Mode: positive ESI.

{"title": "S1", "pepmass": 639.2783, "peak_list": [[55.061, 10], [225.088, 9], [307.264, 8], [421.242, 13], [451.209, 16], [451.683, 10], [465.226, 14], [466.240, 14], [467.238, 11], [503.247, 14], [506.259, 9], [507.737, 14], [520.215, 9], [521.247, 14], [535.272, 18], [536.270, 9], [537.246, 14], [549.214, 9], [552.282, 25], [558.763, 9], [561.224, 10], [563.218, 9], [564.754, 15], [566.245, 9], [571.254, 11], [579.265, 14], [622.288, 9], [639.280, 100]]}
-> Tentative composition C36H39N4O7+. A better scan would help confirm this. Retention 1592 s.

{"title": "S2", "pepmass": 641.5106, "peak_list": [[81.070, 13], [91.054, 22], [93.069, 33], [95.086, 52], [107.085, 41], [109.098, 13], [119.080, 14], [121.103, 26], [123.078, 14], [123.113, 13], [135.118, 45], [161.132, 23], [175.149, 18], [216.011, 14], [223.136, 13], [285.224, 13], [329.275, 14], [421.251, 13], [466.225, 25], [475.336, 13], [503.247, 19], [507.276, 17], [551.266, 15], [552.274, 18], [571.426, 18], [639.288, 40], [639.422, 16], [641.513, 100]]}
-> Tentative composition C41H69O5+. Retention 1596 s.

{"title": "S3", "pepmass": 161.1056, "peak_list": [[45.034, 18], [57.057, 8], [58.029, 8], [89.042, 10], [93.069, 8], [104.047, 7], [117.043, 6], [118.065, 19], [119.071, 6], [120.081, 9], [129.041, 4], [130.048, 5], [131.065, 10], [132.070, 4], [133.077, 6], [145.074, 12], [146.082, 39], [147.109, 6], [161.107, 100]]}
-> Low-mass fragments fit 118.065 C8H8N+. Retention 1597 s.

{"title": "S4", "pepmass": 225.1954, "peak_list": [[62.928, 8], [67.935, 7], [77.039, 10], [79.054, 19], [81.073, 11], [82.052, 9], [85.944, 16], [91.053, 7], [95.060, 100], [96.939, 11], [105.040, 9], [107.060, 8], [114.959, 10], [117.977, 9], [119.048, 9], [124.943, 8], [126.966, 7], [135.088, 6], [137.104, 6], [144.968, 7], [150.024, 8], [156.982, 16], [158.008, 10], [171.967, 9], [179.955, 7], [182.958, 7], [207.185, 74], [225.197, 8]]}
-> Ion C13H25N2O+, likely [M+H]+ of C13H24N2O; structure open. Retention 1596 s.
Fragment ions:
- 77.039 C6H5+
- 79.054 C6H7+
- 95.060 C5H7N2+
- 107.060 C6H7N2+
- 119.048 C8H7O+
- 207.185 C13H23N2+ (loss of H2O)
- 225.197 C13H25N2O+ precursor

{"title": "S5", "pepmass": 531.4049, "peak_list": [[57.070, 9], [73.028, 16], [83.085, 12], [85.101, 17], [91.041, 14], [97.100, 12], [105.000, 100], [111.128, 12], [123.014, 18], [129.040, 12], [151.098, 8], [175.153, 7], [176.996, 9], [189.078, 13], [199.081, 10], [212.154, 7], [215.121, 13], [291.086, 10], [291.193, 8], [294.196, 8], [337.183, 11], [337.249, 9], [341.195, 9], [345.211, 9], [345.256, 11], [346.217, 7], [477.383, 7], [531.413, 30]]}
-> Likely CCCCCCCCCCCCOC(=O)CCSCCC(=O)OCCCCCCC(O)CCCCC or a close isomer (C30H58O5S, [M+H]+). Likely class: Carboxylic acids and derivatives. Retention 1599 s.
Fragment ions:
- 57.070 C4H9+
- 73.028 C3H5O2+
- 83.085 C6H11+
- 85.101 C6H13+
- 105.000 C3H5O2S+
- 531.413 C30H59O5S+ precursor
Chance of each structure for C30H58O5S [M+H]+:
- Didodecyl 3,3'-sulphinylbispropionate, CCCCCCCCCCCCOC(=O)CC[S+]([O-])CCC(=O)OCCCCCCCCCCCC (0.30)
- CCCCCCCCCCCCOC(=O)CCSCCC(=O)OCCCCCCC(O)CCCCC (0.06)
- other (0.64)

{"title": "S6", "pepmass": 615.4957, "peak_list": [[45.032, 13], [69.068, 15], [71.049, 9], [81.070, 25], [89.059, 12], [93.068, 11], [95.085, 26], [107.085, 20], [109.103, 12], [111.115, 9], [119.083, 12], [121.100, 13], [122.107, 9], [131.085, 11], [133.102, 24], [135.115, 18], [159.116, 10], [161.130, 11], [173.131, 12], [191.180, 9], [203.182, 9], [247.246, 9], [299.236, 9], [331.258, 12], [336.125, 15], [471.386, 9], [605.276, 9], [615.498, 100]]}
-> Ion formula C39H67O5+; adduct and structure open. Retention 1590 s.

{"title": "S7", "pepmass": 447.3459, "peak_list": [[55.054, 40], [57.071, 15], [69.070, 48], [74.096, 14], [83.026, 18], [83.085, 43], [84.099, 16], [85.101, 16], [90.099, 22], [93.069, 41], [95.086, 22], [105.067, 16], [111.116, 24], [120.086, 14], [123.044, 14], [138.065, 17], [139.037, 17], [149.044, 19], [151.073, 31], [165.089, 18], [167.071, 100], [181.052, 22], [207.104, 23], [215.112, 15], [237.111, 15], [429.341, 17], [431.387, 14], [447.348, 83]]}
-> Tentative composition C28H47O4+. Retention 1594 s.

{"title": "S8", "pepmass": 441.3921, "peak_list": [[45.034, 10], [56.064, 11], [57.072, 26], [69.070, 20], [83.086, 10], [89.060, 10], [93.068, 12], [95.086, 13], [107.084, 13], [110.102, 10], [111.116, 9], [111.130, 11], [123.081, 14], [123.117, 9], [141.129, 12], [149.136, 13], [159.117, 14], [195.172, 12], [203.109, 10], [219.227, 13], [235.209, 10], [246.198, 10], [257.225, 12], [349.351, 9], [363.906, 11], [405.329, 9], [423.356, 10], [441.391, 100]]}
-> Ion formula C27H53O4+; adduct and structure open. A better scan would help confirm this. Retention 1595 s.

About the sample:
Mass spectrometer: Bruker Daltonics maXis series
Method: concentrated injection, positive mode
Run type: pooled QC
Project: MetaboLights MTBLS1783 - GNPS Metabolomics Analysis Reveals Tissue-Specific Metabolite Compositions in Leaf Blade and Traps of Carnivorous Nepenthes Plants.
